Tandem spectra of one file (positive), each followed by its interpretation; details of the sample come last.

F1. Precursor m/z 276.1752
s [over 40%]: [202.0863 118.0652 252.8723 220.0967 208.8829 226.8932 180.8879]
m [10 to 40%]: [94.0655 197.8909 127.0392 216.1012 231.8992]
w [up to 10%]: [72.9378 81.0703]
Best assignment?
Best ion formula, uncertain: C20H22N+. This scan alone may not settle the call. Some main peaks are unassigned, so the spectrum may be mixed. It comes off at 287 s.

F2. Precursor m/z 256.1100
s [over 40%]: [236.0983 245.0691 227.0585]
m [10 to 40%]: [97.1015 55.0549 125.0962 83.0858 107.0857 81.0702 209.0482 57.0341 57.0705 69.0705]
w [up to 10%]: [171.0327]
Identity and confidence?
Best ion formula, uncertain: C13H19ClNO2+. This scan alone may not settle the call. It comes off at 287 s.

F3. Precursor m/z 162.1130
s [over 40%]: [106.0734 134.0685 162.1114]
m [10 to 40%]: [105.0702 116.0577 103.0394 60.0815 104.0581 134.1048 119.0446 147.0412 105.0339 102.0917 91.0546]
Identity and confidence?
Ion formula C7H16NO3+; adduct and structure open. This scan alone may not settle the call. Some main peaks are unassigned, so the spectrum may be mixed. It comes off at 288 s.

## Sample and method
Source given for the study: chemicals
Instrument: Q Exactive Plus
Study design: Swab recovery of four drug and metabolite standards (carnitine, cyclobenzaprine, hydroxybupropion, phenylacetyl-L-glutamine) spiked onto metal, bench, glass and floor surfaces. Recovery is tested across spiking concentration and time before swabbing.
Material: hydroxybupropion
Time: 2880 min
Dose: 0.005 uM
Setting: Metal surface
Title: Swabbing Project Massive Documents data
Keywords: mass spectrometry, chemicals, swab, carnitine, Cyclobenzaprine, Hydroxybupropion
